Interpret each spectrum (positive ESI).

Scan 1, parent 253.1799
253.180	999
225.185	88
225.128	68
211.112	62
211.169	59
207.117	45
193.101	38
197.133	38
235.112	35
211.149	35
Composition C15H25O3+; not identified further. Eluted at 669 s.

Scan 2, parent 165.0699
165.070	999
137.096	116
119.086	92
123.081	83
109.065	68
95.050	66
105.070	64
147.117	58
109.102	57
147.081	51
Unknown. Eluted at 669 s.

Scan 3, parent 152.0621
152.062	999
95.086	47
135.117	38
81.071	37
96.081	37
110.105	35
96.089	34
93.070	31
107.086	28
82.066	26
Not annotated. Eluted at 674 s.

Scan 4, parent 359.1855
359.185	999	precursor
299.163	118
327.159	96	C20H23O4+ loss of CH4O
341.174	76
299.127	69
285.148	68
239.143	64	C17H19O+
281.154	60	C19H21O2+ loss of C2H6O3
225.128	60	C16H17O+
267.138	58	C18H19O2+ loss of C3H8O3
Composition C21H27O5+; not identified further. Estimated probability 1.00. Eluted at 675 s.

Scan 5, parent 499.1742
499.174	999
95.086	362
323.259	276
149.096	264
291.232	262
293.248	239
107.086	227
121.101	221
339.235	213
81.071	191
By mass alone: 149.096 C10H13O+, 121.101 C9H13+, 107.086 C8H11+, 95.086 C7H11+, 81.071 C6H9+. Eluted at 677 s.

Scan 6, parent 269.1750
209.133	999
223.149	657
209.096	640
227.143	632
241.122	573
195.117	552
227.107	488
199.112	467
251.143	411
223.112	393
Tentative composition C15H25O4+. This spectrum alone may not be enough to confirm it. Eluted at 680 s.

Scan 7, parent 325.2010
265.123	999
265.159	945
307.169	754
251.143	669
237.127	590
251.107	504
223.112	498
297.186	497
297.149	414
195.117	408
Reads as calcium adduct ion (CaC13H32N3O2Na+). Estimated probability 0.64. Eluted at 683 s.

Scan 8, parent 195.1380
195.138	999	precursor
180.094	46
135.081	28	C9H11O+ loss of C3H8O
167.086	27
165.070	24
107.086	18	C8H11+ loss of C4H8O2
93.070	14	C7H9+
121.102	13	C9H13+ loss of C3H6O2
135.117	11	C10H15+ loss of C2H4O2
125.060	10	C7H9O2+ loss of C5H10
Composition C12H19O2+; not identified further. Estimated probability 1.00. Eluted at 684 s.

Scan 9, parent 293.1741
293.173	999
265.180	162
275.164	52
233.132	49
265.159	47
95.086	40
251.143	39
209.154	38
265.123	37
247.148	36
Mass differences fit H2O to 275.164, CO to 265.180. By mass alone: 95.086 C7H11+. Eluted at 686 s.

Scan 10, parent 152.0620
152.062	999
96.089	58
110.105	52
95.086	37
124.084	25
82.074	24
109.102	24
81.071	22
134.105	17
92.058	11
Unassigned. Eluted at 687 s.

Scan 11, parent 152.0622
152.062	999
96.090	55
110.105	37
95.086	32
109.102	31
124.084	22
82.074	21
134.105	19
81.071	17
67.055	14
Unknown. Eluted at 693 s.

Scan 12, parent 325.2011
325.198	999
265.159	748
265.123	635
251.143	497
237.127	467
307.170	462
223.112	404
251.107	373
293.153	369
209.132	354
Reads as calcium adduct ion (CaC13H32N3O2Na+). Estimated probability 0.64. Eluted at 694 s.

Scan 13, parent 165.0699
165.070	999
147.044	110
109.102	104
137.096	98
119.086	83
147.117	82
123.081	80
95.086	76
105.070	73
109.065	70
No confident match or formula. Eluted at 695 s.

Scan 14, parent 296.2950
296.295	999	precursor
210.222	394	C14H28N+ loss of C5H10O
240.127	337
100.076	235	C5H10NO+
184.065	131
86.097	112	C5H12N+
196.206	98	C13H26N+
222.136	79
86.061	77	C4H8NO+
236.152	63
C19H38NO+; most likely C19H37NO as [M+H]+. No structure assigned. Estimated probability 0.72. Eluted at 696 s.

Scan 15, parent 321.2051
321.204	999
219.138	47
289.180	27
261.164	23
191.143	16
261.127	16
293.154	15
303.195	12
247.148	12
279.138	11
Mass differences fit H2O to 303.195, CH4O to 289.180. Eluted at 699 s.

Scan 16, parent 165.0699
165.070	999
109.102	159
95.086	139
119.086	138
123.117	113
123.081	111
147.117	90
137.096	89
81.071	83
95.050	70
No annotation. Eluted at 700 s.

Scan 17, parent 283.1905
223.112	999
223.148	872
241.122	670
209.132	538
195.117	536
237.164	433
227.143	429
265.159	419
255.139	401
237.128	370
Tentative composition C16H27O4+. This spectrum alone may not be enough to confirm it. Eluted at 704 s.

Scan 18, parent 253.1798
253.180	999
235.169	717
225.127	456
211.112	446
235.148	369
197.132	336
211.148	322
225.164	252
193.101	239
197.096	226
Composition C15H25O3+; not identified further. Eluted at 704 s.

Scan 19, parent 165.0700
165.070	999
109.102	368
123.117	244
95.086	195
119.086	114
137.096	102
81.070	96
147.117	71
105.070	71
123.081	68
Composition C13H9+; not identified further. Possibly formed in the source. Eluted at 707 s.

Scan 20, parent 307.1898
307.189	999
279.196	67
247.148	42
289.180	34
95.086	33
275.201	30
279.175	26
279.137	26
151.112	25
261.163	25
Mass differences fit H2O to 289.180, CO to 279.196. By mass alone: 151.112 C10H15O+, 95.086 C7H11+. Eluted at 707 s.

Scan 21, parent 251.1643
251.164	999	precursor
209.133	106
223.112	93
236.120	90
223.148	89
233.154	83	C15H21O2+ loss of H2O
125.060	81	C7H9O2+
121.102	78	C9H13+
81.071	78	C6H9+
195.117	78
Composition C15H23O3+; not identified further. Estimated probability 0.97. Eluted at 709 s.

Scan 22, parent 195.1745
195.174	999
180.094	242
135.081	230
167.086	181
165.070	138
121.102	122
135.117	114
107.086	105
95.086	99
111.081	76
Composition C13H23O+; not identified further. Eluted at 710 s.

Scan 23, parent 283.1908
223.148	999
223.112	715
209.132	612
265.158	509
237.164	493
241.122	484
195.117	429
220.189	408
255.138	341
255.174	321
Composition C16H27O4+; not identified further. Another ion of the same compound would help confirm this. Eluted at 710 s.

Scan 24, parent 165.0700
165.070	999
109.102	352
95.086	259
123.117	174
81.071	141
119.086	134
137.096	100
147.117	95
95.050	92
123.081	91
Composition C13H9+; not identified further. Possibly formed in the source. Eluted at 713 s.

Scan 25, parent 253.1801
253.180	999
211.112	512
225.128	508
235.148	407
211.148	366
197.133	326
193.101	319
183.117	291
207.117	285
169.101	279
Composition C15H25O3+; not identified further. Eluted at 714 s.

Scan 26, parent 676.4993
284.295	999	C18H38NO+
460.327	630	C24H46NO7+
60.045	279	C2H6NO+
266.285	258	C18H36N+
482.457	204	C30H60NO3+
676.500	171	precursor
95.086	113	C7H11+
326.305	110
500.468	108	C30H62NO4+
254.284	89	C17H36N+
C36H70NO10+; most likely C36H69NO10 as [M+H]+. No structure assigned. Estimated probability 0.75. Eluted at 715 s.

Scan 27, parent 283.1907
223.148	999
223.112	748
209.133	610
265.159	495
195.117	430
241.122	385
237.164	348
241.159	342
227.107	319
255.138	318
Composition C16H27O4+; not identified further. Another ion of the same compound would help confirm this. Eluted at 716 s.

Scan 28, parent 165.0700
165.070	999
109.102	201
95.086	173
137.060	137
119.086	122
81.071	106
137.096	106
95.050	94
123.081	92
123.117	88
No annotation. Eluted at 718 s.

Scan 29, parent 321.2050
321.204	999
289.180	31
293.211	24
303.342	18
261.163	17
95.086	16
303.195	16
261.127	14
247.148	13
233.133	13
Mass differences fit H2O to 303.195, CO to 293.211, CH4O to 289.180. By mass alone: 95.086 C7H11+. Eluted at 718 s.

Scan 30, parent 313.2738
313.274	999	precursor
57.071	220	C4H9+
71.086	198	C5H11+
95.086	137	C7H11+
85.102	131	C6H13+
81.071	77	C6H9+
83.086	73	C6H11+
109.102	72	C8H13+
57.034	69	C3H5O+
268.264	64
Probably MG 16:0, C19H38O4, as [M+H-H2O]+. Estimated probability 0.82. Eluted at 719 s.

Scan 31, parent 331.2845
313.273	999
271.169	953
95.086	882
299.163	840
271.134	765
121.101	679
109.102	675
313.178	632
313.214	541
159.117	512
C19H39O4+; most likely C19H38O4 as [M+H]+. No structure assigned. Eluted at 719 s.

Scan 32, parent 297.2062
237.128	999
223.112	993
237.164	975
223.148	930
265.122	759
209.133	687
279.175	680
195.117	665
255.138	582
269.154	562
Tentative composition C17H29O4+. Another ion of the same compound would help confirm this. Eluted at 720 s.

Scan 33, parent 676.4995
284.295	999	C18H38NO+
460.327	569	C24H46NO7+
60.045	236	C2H6NO+
266.284	197	C18H36N+
676.500	176	precursor
482.457	153
326.305	101	C20H40NO2+
500.468	87	C30H62NO4+
81.071	84	C6H9+
442.317	81	C24H44NO6+
C36H70NO10+; most likely C36H69NO10 as [M+H]+. No structure assigned. Estimated probability 0.75. Eluted at 721 s.

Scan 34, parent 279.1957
279.195	999	precursor
219.138	76	C14H19O2+ loss of C3H8O
251.143	49
237.127	40
95.086	40	C7H11+
109.102	37	C8H13+
137.096	37	C9H13O+
219.117	34
81.070	30	C6H9+
219.174	29	C15H23O+ loss of C2H4O2
Tentative composition C17H27O3+. Estimated probability 0.88. Eluted at 721 s.

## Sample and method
Listed for the study as a whole: Synechococcus, environmental samples
Instrument: Orbitrap QExactive HF
Preparation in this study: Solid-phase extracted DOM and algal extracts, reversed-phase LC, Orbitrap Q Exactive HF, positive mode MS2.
Material: mixture of algal extract and marine DOM
Title: DOM Interlab-LCMS 2021 - lab15
MassIVE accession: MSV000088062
